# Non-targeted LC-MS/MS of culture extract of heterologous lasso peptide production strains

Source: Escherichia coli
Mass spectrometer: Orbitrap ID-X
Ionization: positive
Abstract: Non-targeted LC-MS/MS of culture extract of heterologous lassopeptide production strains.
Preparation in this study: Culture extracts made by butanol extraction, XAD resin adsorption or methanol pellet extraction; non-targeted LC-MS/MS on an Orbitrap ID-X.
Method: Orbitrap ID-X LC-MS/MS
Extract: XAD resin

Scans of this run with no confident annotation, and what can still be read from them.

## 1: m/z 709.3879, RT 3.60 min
• 284.1299 → 999 "C20H16N2+•"
• 397.2168 → 552
• 369.2209 → 282
• 155.0840 → 250
• 496.2862 → 230
• 186.1270 → 141 "C13H16N+"
• 610.3317 → 111
• 256.1341 → 104 "C16H18NO2+"
• 468.2907 → 102 "C20H42N3O9+"
• 86.0976 → 102
• 127.0886 → 81
• 214.1226 → 77 "C14H16NO+"
• 314.1773 → 75 "C8H24N7O6+"
• 593.3046 → 71
• 300.1615 → 66 "C7H22N7O6+"
• 197.1321 → 58 "C15H17+"
• 383.2003 → 57
• 284.0905 → 52
• 351.2097 → 50
• 327.2090 → 49 "C9H27N8O5+"
• 480.2179 → 44
• 185.1684 → 39
• 217.1225 → 36
• 141.1046 → 35
• 494.2334 → 33
• 102.0565 → 32
• 254.1543 → 32
• 84.0456 → 32
• 338.1800 → 32
• 243.1390 → 31
• 284.0755 → 30
• 681.4047 → 29
• 86.0612 → 29
• 215.1434 → 29
• 301.1568 → 28
• 379.2057 → 28
Result: Ion C32H53N8O10+, likely [M+H]+ of C32H52N8O10; structure open. A better scan would help confirm this. (p = 0.84)

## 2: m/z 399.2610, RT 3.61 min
• 70.0651 → 999 "C4H8N+"
• 86.0964 → 623 "C5H12N+"
• 72.0807 → 383 "C4H10N+"
• 141.1022 → 331 "C7H13N2O+"
• 169.0973 → 276 "C8H13N2O2+"
• 116.0706 → 268 "C5H10NO2+"
• 143.1179 → 259 "C7H15N2O+"
• 183.1493 → 233 "C10H19N2O+"
• 229.1550 → 175 "C11H21N2O3+"
• 157.1336 → 145 "C8H17N2O+"
• 185.1286 → 141 "C9H17N2O2+"
• 171.1129 → 93 "C8H15N2O2+"
• 169.1336 → 80 "C9H17N2O+"
• 211.1443 → 62 "C11H19N2O2+"
• 231.1706 → 55 "C11H23N2O3+"
• 268.1660 → 43 "C13H22N3O3+"
• 215.1392 → 39
• 197.1288 → 30
• 69.0698 → 29
• 239.1757 → 26
• 189.1233 → 22
• 282.1814 → 22
• 284.1972 → 20
Result: Tentatively CCC(C)C(NC(=O)C1CCCN1C(=O)C(NC(=O)C(C)N)C(C)C)C(=O)O or a related isomer (C19H34N4O5, [M+H]+). (p = 0.51).
Structure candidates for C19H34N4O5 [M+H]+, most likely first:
  CCC(C)C(NC(=O)C1CCCN1C(=O)C(NC(=O)C(C)N)C(C)C)C(=O)O: 13%
  CC(C)CC(NC(=O)C(C)NC(=O)C(N)C(C)C)C(=O)N1CCCC1C(=O)O (in silico): 3%
  not listed: 84%

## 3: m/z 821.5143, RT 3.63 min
• 215.1391 → 999 "C10H19N2O3+"
• 411.2608 → 753
• 527.2814 → 471 "C23H39N6O8+"
• 298.1764 → 364
• 197.1283 → 235 "C10H17N2O2+"
• 169.1334 → 147 "C9H17N2O+"
• 153.1021 → 117 "C8H13N2O+"
• 428.2147 → 86 "C18H30N5O7+"
• 365.2544 → 75
• 226.1186 → 70 "C10H16N3O3+"
• 430.2300 → 59 "C18H32N5O7+"
• 323.1709 → 54
• 181.0972 → 51 "C9H13N2O2+"
• 294.1821 → 38
• 328.1661 → 37
• 393.2516 → 28
• 392.1649 → 26
• 171.0766 → 25
• 315.1687 → 25
• 331.1609 → 24
• 509.2684 → 22
• 410.2065 → 22
• 267.1159 → 22
• 213.1239 → 20
Result: Ion formula probably C40H69N8O10+. This ion alone may not settle the call. (p = 0.72)

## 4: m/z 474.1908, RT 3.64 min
• 229.1552 → 999 "C11H21N2O3+"
• 70.0651 → 712 "C4H8N+"
• 154.0500 → 199 "C7H8NO3+"
• 183.1495 → 113 "C10H19N2O+"
• 246.0435 → 99 "C9H12NO5S+"
• 86.0964 → 48 "C5H12N+"
• 84.0808 → 45 "C5H10N+"
• 129.1024 → 36
Result: Ion formula probably C20H32N3O8S+. (p = 0.85)

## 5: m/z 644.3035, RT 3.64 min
• 226.1194 → 999 "C10H16N3O3+"
• 256.1452 → 845 "C15H18N3O+"
• 284.1383 → 828
• 125.0710 → 764 "C6H9N2O+"
• 417.1824 → 727 "C25H25N2O4+"
• 444.2475 → 652
• 86.0963 → 465 "C5H12N+"
• 159.0919 → 454 "C10H11N2+"
• 263.1067 → 441 "C18H15O2+"
• 644.3121 → 433
• 285.1284 → 407
• 244.0938 → 404
• 155.0816 → 341 "C7H11N2O2+"
• 229.1557 → 313 "C11H21N2O3+"
• 339.2043 → 277
• 398.2128 → 255
• 84.0443 → 233 "C4H6NO+"
• 84.0806 → 230 "C5H10N+"
• 173.1288 → 210 "C8H17N2O2+"
• 115.0866 → 203 "C5H11N2O+"
• 320.1286 → 186 "C20H18NO3+"
• 244.1303 → 184
• 129.1025 → 182 "C6H13N2O+"
• 527.2267 → 166
• 133.0608 → 162 "C4H9N2O3+"
• 361.1740 → 160
• 399.1689 → 153 "C22H25NO6+•"
• 497.2838 → 151
• 86.0600 → 149 "C4H8NO+"
• 127.0868 → 148 "C6H11N2O+"
• 370.2194 → 143
• 171.0771 → 137 "C7H11N2O3+"
• 198.1247 → 136 "C9H16N3O2+"
• 201.1231 → 135 "C9H17N2O3+"
• 199.1082 → 133 "C9H15N2O3+"
• 216.0986 → 127
Result: Ion C30H42N7O9+, likely [M+H]+ of C30H41N7O9; structure open. A better scan would help confirm this. (p = 0.76).
Structure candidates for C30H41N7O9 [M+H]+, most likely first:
  CC(C)C(NC(=O)C(CCC(N)=O)NC(=O)C(CC(=O)O)NC(=O)C(Cc1c[nH]c2ccccc12)NC(=O)C1CCCN1)C(=O)O (in silico): 15%
  not listed: 85%

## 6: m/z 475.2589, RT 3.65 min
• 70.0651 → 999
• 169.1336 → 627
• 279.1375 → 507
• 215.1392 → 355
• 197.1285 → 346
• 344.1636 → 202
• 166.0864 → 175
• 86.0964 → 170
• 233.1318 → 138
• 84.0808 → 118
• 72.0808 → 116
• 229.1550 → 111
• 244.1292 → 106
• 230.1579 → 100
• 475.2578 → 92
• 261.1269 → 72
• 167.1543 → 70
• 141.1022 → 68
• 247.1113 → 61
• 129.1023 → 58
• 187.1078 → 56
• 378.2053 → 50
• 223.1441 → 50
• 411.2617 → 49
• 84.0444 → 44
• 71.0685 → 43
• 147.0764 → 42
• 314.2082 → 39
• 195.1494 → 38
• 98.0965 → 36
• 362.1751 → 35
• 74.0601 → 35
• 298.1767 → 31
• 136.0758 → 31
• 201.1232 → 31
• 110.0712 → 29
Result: Formula candidates: C21H39N4O6S+, score 0.17. Low-mass fragments fit 169.1336 C9H17N2O+, 167.1543 C10H19N2+, 141.1022 C7H13N2O+, 129.1023 C6H13N2O+, 86.0964 C5H12N+, 84.0808 C5H10N+, 72.0808 C4H10N+, 70.0651 C4H8N+. Possible markers: 86.0964 (leucine or isoleucine immonium), 70.0651 (proline immonium).

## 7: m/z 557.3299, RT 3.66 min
• 244.1294 → 999 "C10H18N3O4+"
• 86.0961 → 616 "C5H12N+"
• 147.0762 → 196 "C5H11N2O3+"
• 129.1020 → 195 "C6H13N2O+"
• 72.0805 → 178 "C4H10N+"
• 230.0775 → 140 "C8H12N3O5+"
• 110.0709 → 133 "C5H8N3+"
• 84.0805 → 122 "C5H10N+"
• 183.1490 → 122 "C10H19N2O+"
• 357.2129 → 118 "C16H29N4O5+"
• 84.0441 → 107 "C4H6NO+"
• 226.1188 → 99 "C10H16N3O3+"
• 229.1550 → 92 "C11H21N2O3+"
• 120.0807 → 88 "C8H10N+"
• 130.0498 → 86 "C5H8NO3+"
• 227.1027 → 80 "C10H15N2O4+"
• 215.1395 → 80 "C10H19N2O3+"
• 185.1648 → 72 "C10H21N2O+"
• 557.3268 → 68 "C25H45N6O8+ precursor"
• 230.1138 → 67 "C9H16N3O4+"
• 116.0705 → 66 "C5H10NO2+"
• 242.1509 → 60 "C11H20N3O3+"
• 115.0865 → 58 "C5H11N2O+"
• 203.1036 → 58
• 217.1346 → 57 "C13H17N2O+"
• 169.1339 → 54 "C9H17N2O+"
• 102.0550 → 53 "C4H8NO2+"
• 122.0709 → 53 "C6H8N3+"
• 155.0813 → 51 "C7H11N2O2+"
• 213.1602 → 48 "C11H21N2O2+"
• 211.1446 → 46 "C11H19N2O2+"
• 185.0927 → 45 "C8H13N2O3+"
• 345.1756 → 44 "C14H25N4O6+"
• 74.0599 → 42 "C3H8NO+"
• 329.1451 → 37
• 87.0552 → 36
Result: Ion C25H45N6O8+, likely [M+H]+ of C25H44N6O8; structure open. A better scan would help confirm this. (p = 0.89)

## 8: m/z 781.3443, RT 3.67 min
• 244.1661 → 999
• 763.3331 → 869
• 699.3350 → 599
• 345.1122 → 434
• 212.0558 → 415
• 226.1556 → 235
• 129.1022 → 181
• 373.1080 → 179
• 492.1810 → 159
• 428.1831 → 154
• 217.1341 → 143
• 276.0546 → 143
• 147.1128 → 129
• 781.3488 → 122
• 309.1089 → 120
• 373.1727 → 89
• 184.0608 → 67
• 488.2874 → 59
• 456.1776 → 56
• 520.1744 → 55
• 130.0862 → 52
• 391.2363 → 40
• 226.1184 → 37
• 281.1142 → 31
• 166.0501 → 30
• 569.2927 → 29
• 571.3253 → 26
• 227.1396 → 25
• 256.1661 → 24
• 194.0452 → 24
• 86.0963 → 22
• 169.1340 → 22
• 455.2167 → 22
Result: Losses from the precursor: H2O to 763.3331. Low-mass fragments fit 147.1128 C6H15N2O2+, 130.0862 C6H12NO2+, 129.1022 C6H13N2O+.

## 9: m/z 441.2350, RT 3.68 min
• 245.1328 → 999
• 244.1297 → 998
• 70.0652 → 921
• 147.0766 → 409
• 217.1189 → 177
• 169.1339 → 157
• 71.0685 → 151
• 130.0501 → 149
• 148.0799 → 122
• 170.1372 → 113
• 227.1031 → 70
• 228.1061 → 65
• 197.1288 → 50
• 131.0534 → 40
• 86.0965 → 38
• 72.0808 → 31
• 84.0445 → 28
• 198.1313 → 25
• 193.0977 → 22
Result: Formula candidates: C20H33N4O7+, score 0.24. Low-mass fragments fit 169.1339 C9H17N2O+, 147.0766 C5H11N2O3+, 130.0501 C5H8NO3+, 70.0652 C4H8N+. Possible markers: 70.0652 (proline immonium).

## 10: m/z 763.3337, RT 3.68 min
• 244.1659 → 999 "C11H22N3O3+"
• 763.3326 → 811 "C35H51N6O11S+ precursor"
• 699.3347 → 586 "C34H47N6O10+ loss of CH4OS"
• 345.1122 → 437
• 212.0557 → 429 "C9H10NO5+"
• 226.1554 → 224 "C11H20N3O2+"
• 428.1827 → 174
• 373.1079 → 171
• 276.0544 → 164
• 217.1340 → 160 "C13H17N2O+"
• 129.1021 → 159 "C6H13N2O+"
• 492.1807 → 156 "C23H30N3O7S+"
• 147.1128 → 141 "C6H15N2O2+"
• 309.1090 → 125
• 84.0806 → 81 "C5H10N+"
• 184.0606 → 72 "C8H10NO4+"
• 130.0862 → 56 "C6H12NO2+"
• 520.1749 → 54 "C24H30N3O8S+"
• 456.1776 → 52
• 488.2876 → 51
• 166.0499 → 39
• 281.1143 → 33
• 571.3250 → 32
• 526.2658 → 31
• 391.2356 → 26
• 455.2155 → 25
• 194.0448 → 25
• 486.2723 → 25
• 209.1289 → 22
• 256.1660 → 22
Result: Ion formula probably C35H51N6O11S+. (p = 0.67)

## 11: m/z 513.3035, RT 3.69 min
• 229.1548 → 999 "C11H21N2O3+"
• 70.0651 → 469 "C4H8N+"
• 72.0808 → 417 "C4H10N+"
• 158.0925 → 255 "C6H12N3O2+"
• 285.1561 → 227 "C12H21N4O4+"
• 186.0874 → 184 "C7H12N3O3+"
• 156.0768 → 158 "C6H10N3O2+"
• 226.1188 → 70 "C10H16N3O3+"
• 86.0964 → 69 "C5H12N+"
• 141.0659 → 64 "C6H9N2O2+"
• 268.1296 → 51 "C12H18N3O4+"
• 110.0712 → 49 "C5H8N3+"
• 183.1494 → 36
• 217.1338 → 35
• 267.1457 → 34
• 155.0815 → 33
• 120.0808 → 30
• 268.1659 → 26
• 269.1609 → 25
• 245.1288 → 24
Result: Ion formula probably C23H41N6O7+. (p = 0.59)

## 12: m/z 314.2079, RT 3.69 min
• 155.1179 → 999 "C8H15N2O+"
• 201.1236 → 894 "C9H17N2O3+"
• 86.0964 → 468 "C5H12N+"
• 112.1121 → 405 "C7H14N+"
• 98.0964 → 393 "C6H12N+"
• 169.1337 → 339 "C9H17N2O+"
• 72.0807 → 195 "C4H10N+"
• 69.0699 → 185 "C5H9+"
• 70.0651 → 178 "C4H8N+"
• 197.1286 → 166 "C10H17N2O2+"
• 58.0651 → 68 "C3H8N+"
• 141.1388 → 59 "C8H17N2+"
• 84.0807 → 59 "C5H10N+"
• 110.0712 → 32
• 118.0862 → 31
• 144.1020 → 31
• 95.0855 → 24
Result: Ion C15H28N3O4+, likely [M+H]+ of C15H27N3O4; structure open. Likely class: Carboxylic acids and derivatives. (p = 0.77)

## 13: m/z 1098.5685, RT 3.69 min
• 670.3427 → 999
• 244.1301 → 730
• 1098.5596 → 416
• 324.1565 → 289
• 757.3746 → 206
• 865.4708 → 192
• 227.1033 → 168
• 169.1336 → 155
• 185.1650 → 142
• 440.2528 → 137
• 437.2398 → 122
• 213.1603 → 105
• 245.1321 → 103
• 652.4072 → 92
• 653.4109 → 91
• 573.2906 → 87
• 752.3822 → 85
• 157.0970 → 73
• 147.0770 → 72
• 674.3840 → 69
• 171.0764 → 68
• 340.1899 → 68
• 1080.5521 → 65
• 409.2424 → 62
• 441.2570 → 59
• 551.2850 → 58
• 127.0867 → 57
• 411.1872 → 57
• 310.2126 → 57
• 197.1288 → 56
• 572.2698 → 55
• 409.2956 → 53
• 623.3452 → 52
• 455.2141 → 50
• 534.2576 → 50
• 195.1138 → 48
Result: Low-mass fragments fit 171.0764 C7H11N2O3+, 169.1336 C9H17N2O+, 157.0970 C7H13N2O2+, 127.0867 C6H11N2O+.

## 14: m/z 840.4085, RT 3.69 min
• 226.1186 → 999 "C10H16N3O3+"
• 355.1605 → 929
• 636.2959 → 575
• 454.2286 → 340
• 115.0863 → 285 "C5H11N2O+"
• 559.2714 → 264
• 230.1138 → 247 "C9H16N3O4+"
• 507.2530 → 176
• 735.3640 → 144 "C31H52N8NaO11+"
• 338.1336 → 138
• 396.2232 → 134
• 171.0762 → 121 "C7H11N2O3+"
• 258.1077 → 102
• 327.1649 → 99
• 198.1237 → 93 "C9H16N3O2+"
• 127.0861 → 90 "C6H11N2O+"
• 426.2340 → 88
• 244.1292 → 84
• 129.1021 → 75 "C6H13N2O+"
• 401.1672 → 74
• 155.0816 → 72 "C7H11N2O2+"
• 437.2025 → 62
• 169.1332 → 60 "C9H17N2O+"
• 379.1949 → 57
• 110.0714 → 54 "C5H8N3+"
• 231.1168 → 52
• 217.1181 → 50
• 474.2216 → 48
• 120.0803 → 45 "C8H10N+"
• 143.0811 → 44 "C6H11N2O2+"
• 212.1025 → 41 "C9H14N3O3+"
• 240.0986 → 40
• 458.1879 → 40
• 311.1710 → 38
• 116.0709 → 37
• 241.0806 → 37
Result: Ion formula probably C34H59N9NaO14+. This ion alone may not settle the call. (p = 0.54)

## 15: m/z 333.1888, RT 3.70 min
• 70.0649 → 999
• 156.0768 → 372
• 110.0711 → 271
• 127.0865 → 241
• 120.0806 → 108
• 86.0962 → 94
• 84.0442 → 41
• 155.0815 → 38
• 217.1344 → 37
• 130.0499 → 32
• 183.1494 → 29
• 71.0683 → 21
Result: Formula candidates: C12H25N6O5+, score 0.16. Low-mass fragments fit 156.0768 C6H10N3O2+, 127.0865 C6H11N2O+, 120.0806 C8H10N+, 110.0711 C5H8N3+, 86.0962 C5H12N+, 70.0649 C4H8N+. Possible markers: 110.0711 (histidine immonium), 70.0649 (proline immonium).

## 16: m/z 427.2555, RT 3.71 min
• 70.0652 → 999 "C4H8N+"
• 215.1393 → 994 "C10H19N2O3+"
• 139.1232 → 453 "C8H15N2+"
• 195.1130 → 398 "C10H15N2O2+"
• 128.1071 → 359 "C7H14NO+"
• 127.0867 → 271 "C6H11N2O+"
• 167.1182 → 212 "C9H15N2O+"
• 86.0965 → 199 "C5H12N+"
• 213.1237 → 159 "C10H17N2O3+"
• 185.1287 → 148 "C9H17N2O2+"
• 272.1611 → 146 "C12H22N3O4+"
• 155.0816 → 125 "C7H11N2O2+"
• 83.0605 → 114 "C4H7N2+"
• 72.0808 → 92 "C4H10N+"
• 169.0975 → 58 "C8H13N2O2+"
• 169.1338 → 56 "C9H17N2O+"
• 129.0660 → 43 "C5H9N2O2+"
• 229.1549 → 38
• 157.1340 → 35
• 314.1742 → 32
• 84.0809 → 29
• 120.0809 → 26
• 112.0759 → 26
• 84.0445 → 24
• 110.0715 → 24
• 129.1023 → 23
• 72.0444 → 22
Result: Ion C20H35N4O6+, likely [M+H]+ of C20H34N4O6; structure open. (p = 0.88).
Structure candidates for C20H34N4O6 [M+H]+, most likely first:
  CC(=O)NC(CC(C)C)C(=O)NCC(=O)N1CCCC1C(=O)NC(C(=O)O)C(C)C (in silico): 12%
  not listed: 88%
